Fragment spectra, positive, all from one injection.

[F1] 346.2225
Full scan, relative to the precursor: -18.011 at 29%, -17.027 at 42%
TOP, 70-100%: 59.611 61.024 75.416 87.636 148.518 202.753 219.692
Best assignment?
Ion formula probably C17H32NO6+. This scan alone may not settle the call. Some main peaks are unassigned, so the spectrum may be mixed. Elutes at 742 s. Collision energy 30.

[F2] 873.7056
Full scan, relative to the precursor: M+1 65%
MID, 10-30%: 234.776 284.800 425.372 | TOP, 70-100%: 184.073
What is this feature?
Ion formula probably C49H98N2O8P+. Elutes at 746 s. Collision energy 30.
Peak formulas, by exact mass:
  m/z 184.073 C5H15NO4P+
  m/z 425.372 C25H49N2O3+

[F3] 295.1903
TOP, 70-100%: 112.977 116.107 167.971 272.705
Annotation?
Ion formula probably C17H27O4+. This scan alone may not settle the call. Some main peaks are unassigned, so the spectrum may be mixed. The spectrum may be mixed. Elutes at 744 s. Collision energy 30.

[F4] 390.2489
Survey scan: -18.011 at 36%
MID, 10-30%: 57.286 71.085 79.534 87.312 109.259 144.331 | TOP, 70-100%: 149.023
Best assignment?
Ion formula probably C19H36NO7+. Another ion of the same compound would help confirm this. Elutes at 742 s. Collision energy 30.
Peak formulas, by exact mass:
  m/z 71.085 C5H11+
  m/z 149.023 C8H5O3+

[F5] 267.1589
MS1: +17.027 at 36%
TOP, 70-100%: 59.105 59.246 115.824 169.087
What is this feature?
The ion is C15H23O4+. This scan alone may not settle the call. Some main peaks are unassigned, so the spectrum may be mixed. Elutes at 745 s. Collision energy 30.

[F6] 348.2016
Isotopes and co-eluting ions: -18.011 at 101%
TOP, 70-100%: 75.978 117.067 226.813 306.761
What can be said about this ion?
Ion formula probably C16H30NO7+. Another ion of the same compound would help confirm this. Some main peaks are unassigned, so the spectrum may be mixed. Elutes at 742 s. Collision energy 30.

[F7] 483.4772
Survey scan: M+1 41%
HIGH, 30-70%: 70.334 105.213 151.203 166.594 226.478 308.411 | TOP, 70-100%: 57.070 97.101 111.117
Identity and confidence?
Ion formula probably C31H63O3+. This scan alone may not settle the call. Some main peaks are unassigned, so the spectrum may be mixed. Elutes at 742 s. Collision energy 30.

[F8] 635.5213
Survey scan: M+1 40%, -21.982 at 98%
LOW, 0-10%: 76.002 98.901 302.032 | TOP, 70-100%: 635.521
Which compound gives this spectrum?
The ion is C37H72NaO6+. Another ion of the same compound would help confirm this. Elutes at 747 s. Collision energy 30.

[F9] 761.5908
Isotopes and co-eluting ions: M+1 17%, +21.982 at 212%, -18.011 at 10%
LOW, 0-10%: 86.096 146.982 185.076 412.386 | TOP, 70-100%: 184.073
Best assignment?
Probably PC 34:1, C42H82NO8P, as [M+H]+. What was isolated is the M+1 isotope of that ion. Elutes at 747 s. Collision energy 30.

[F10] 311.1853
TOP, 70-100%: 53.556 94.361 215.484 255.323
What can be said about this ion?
Ion formula probably C17H27O5+. Another ion of the same compound would help confirm this. Some main peaks are unassigned, so the spectrum may be mixed. The spectrum may be mixed. Elutes at 744 s. Collision energy 30.

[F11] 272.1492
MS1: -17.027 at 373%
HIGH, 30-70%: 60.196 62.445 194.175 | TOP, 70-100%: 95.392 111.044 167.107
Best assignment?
The ion is C13H22NO5+. This scan alone may not settle the call. Some main peaks are unassigned, so the spectrum may be mixed. Elutes at 745 s. Collision energy 30.

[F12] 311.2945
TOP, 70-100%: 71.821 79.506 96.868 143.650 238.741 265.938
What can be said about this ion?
Ion formula probably C20H39O2+. May be an in-source fragment. Some main peaks are unassigned, so the spectrum may be mixed. Elutes at 746 s. Collision energy 30.

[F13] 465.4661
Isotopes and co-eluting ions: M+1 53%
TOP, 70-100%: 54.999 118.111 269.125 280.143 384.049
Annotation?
Ion formula probably C31H61O2+. Another ion of the same compound would help confirm this. Some main peaks are unassigned, so the spectrum may be mixed. Elutes at 745 s. Collision energy 30.

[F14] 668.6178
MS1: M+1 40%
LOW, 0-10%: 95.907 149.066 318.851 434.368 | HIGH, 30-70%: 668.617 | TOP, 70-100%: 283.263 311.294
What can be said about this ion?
The ion is C41H82NO5+. This scan alone may not settle the call. Elutes at 744 s. Collision energy 30.
Peak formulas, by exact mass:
  m/z 283.263 C18H35O2+
  m/z 311.294 C20H39O2+
  m/z 668.617 C41H82NO5+ (precursor)

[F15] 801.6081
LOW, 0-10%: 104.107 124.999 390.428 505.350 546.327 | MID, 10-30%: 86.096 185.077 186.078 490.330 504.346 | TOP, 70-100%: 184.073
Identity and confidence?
Ion formula probably C42H87N2NaO8P+. The call may need more than this one scan. The spectrum may be mixed. Elutes at 746 s. Collision energy 30.
Peak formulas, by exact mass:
  m/z 86.096 C5H12N+
  m/z 104.107 C5H14NO+
  m/z 490.330 C25H49NO6P+

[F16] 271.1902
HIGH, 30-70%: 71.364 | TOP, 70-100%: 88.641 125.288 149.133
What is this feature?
Ion formula probably C15H27O4+. Another ion of the same compound would help confirm this. Some main peaks are unassigned, so the spectrum may be mixed. Elutes at 744 s. Collision energy 30.

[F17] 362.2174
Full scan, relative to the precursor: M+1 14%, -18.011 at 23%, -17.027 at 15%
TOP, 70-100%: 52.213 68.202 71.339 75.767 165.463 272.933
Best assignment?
The ion is C17H32NO7+. This scan alone may not settle the call. Some main peaks are unassigned, so the spectrum may be mixed. Elutes at 742 s. Collision energy 30.

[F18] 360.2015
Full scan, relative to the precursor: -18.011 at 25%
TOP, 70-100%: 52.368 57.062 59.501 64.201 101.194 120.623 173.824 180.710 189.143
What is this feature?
Ion formula probably C17H30NO7+. Another ion of the same compound would help confirm this. Some main peaks are unassigned, so the spectrum may be mixed. Elutes at 746 s. Collision energy 30.

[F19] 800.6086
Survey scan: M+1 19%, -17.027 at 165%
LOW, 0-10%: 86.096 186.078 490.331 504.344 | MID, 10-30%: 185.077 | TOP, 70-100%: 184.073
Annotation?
Ion formula probably C45H85NO8P+. Elutes at 745 s. Collision energy 30.

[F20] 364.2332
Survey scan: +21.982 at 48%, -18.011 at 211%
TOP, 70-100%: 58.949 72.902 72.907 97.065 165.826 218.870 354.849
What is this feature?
Ion formula probably C17H34NO7+. Another ion of the same compound would help confirm this. Some main peaks are unassigned, so the spectrum may be mixed. Elutes at 743 s. Collision energy 30.

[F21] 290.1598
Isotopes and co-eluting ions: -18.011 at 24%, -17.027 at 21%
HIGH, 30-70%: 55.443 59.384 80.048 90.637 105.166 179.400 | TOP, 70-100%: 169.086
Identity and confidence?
Ion formula probably C13H24NO6+. This scan alone may not settle the call. Some main peaks are unassigned, so the spectrum may be mixed. Elutes at 745 s. Collision energy 30.

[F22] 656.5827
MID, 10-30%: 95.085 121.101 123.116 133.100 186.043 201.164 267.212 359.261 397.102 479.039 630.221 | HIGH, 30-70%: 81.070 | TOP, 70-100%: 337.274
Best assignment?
Ion formula probably C39H78NO6+. The call may need more than this one scan. The spectrum may be mixed. Elutes at 745 s. Collision energy 30.
Peak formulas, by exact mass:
  m/z 81.070 C6H9+
  m/z 95.085 C7H11+
  m/z 121.101 C9H13+
  m/z 123.116 C9H15+
  m/z 133.100 C10H13+
  m/z 201.164 C15H21+
  m/z 337.274 C21H37O3+

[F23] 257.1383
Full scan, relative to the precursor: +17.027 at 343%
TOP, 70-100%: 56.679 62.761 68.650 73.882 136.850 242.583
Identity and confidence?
Ion formula probably C13H21O5+. Another ion of the same compound would help confirm this. Some main peaks are unassigned, so the spectrum may be mixed. Elutes at 743 s. Collision energy 30.

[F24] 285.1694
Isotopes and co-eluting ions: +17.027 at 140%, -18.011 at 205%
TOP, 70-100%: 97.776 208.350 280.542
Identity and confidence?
The ion is C15H25O5+. Another ion of the same compound would help confirm this. Some main peaks are unassigned, so the spectrum may be mixed. Elutes at 743 s. Collision energy 30.

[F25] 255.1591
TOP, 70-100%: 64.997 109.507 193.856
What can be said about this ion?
Ion formula probably C14H23O4+. This scan alone may not settle the call. Some main peaks are unassigned, so the spectrum may be mixed. The spectrum may be mixed. Elutes at 744 s. Collision energy 30.

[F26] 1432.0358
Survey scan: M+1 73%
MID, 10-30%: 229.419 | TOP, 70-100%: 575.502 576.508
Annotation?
The ion is C78H149N2O16P2+. Another ion of the same compound would help confirm this. Some main peaks are unassigned, so the spectrum may be mixed. Elutes at 742 s. Collision energy 30.

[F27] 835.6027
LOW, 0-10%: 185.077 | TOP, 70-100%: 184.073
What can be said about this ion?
Probably PC 40:6, C48H84NO8P, as [M+H]+. What was isolated is the M+1 isotope of that ion. Elutes at 743 s. Collision energy 30.

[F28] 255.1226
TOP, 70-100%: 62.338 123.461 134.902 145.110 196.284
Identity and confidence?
Ion formula probably C13H19O5+. Another ion of the same compound would help confirm this. Some main peaks are unassigned, so the spectrum may be mixed. The spectrum may be mixed. Elutes at 745 s. Collision energy 30.

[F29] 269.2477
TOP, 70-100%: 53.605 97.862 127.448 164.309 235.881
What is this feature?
Ion formula probably C17H33O2+. This scan alone may not settle the call. Some main peaks are unassigned, so the spectrum may be mixed. The spectrum may be mixed. Elutes at 746 s. Collision energy 30.

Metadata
Organism or sample type: Caenorhabditis elegans
MS platform: Thermo Orbitrap ID-X Tribrid
Genotype: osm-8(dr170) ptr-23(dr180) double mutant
Method: positive mode lipidomics, C18
Medium: NGM plates with OP50, 51 mM NaCl
Time: day 1 adult
Material: whole worms (day 1 adults)
Sample metadata: sample source: C.Elegans tissue
Project: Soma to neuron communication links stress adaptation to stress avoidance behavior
